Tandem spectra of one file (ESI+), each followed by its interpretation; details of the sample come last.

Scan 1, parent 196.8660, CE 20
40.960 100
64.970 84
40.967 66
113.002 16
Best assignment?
Likely inorganic or metal-containing ion. (p = 0.65). Eluted at 55 s.

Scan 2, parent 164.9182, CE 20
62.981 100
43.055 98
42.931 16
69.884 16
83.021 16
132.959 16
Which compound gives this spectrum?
Likely inorganic or metal-containing ion. (p = 0.65). Eluted at 57 s.

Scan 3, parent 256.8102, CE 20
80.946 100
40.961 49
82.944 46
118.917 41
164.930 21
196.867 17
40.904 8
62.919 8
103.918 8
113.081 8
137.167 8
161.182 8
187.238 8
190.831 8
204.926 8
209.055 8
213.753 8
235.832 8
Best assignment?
Likely inorganic or metal-containing ion. (p = 0.65) The spectrum may be mixed. Eluted at 58 s.

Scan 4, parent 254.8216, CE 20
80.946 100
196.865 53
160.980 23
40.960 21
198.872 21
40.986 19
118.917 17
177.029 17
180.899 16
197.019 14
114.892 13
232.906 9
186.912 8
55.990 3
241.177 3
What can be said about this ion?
Likely inorganic or metal-containing ion. (p = 0.65). Eluted at 58 s.

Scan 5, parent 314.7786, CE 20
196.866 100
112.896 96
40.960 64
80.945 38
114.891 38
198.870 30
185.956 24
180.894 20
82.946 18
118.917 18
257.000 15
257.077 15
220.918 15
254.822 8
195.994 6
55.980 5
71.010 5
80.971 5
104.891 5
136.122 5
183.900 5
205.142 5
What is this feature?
Likely inorganic or metal-containing ion. (p = 0.65). Eluted at 58 s.

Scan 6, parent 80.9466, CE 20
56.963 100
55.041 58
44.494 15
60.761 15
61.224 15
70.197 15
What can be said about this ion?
Likely inorganic or metal-containing ion. This scan alone may not settle the call. (p = 0.78). Eluted at 59 s.

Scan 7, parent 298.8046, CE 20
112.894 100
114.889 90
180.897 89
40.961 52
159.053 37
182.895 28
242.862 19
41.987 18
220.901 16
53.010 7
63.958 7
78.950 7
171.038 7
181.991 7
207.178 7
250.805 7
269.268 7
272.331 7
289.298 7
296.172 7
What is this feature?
Likely inorganic or metal-containing ion. (p = 0.65). Eluted at 59 s.

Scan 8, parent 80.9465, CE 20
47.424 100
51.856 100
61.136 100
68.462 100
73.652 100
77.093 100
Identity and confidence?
Likely inorganic or metal-containing ion. This scan alone may not settle the call. (p = 0.74). Eluted at 59 s.

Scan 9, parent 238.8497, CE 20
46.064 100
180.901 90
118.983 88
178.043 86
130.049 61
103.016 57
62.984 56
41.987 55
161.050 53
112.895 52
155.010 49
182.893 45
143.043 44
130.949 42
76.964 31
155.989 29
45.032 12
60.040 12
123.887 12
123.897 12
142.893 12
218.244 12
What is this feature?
Unassigned. The spectrum may be mixed. Eluted at 60 s.

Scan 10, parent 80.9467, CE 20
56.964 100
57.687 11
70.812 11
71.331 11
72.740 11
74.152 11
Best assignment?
Likely inorganic or metal-containing ion. This scan alone may not settle the call. (p = 0.78). Eluted at 60 s.

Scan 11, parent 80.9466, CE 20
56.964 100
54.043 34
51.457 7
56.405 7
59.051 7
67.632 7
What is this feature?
Likely inorganic or metal-containing ion. This scan alone may not settle the call. (p = 0.78). Eluted at 61 s.

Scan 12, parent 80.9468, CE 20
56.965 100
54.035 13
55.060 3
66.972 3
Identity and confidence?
Likely inorganic or metal-containing ion. (p = 0.65). Eluted at 62 s.

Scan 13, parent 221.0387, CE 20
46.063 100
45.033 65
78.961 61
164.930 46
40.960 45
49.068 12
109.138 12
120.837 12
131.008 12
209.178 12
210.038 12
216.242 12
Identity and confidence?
No annotation. Eluted at 62 s.

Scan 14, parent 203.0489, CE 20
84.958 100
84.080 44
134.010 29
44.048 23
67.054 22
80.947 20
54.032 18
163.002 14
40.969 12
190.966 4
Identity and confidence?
Small ions: 84.080 C5H10N+, 54.032 C3H4N+, 44.048 C2H6N+. Commonly read as 84.080 (lysine or pipecolate immonium), though other structures fit. Eluted at 62 s.

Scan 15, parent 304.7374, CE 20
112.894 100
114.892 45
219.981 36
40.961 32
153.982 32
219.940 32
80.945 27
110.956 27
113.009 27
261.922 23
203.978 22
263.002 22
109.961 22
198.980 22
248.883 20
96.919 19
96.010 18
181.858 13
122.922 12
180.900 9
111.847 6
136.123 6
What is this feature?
Likely inorganic or metal-containing ion. (p = 0.65). Eluted at 62 s.

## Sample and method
Organism: Homo sapiens
Mass spectrometer: Bruker TIMS tof MS
Preparation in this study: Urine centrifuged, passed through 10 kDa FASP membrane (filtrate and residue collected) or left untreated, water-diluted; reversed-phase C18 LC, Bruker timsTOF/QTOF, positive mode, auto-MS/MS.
Material: urine
Extract: untreated raw urine
This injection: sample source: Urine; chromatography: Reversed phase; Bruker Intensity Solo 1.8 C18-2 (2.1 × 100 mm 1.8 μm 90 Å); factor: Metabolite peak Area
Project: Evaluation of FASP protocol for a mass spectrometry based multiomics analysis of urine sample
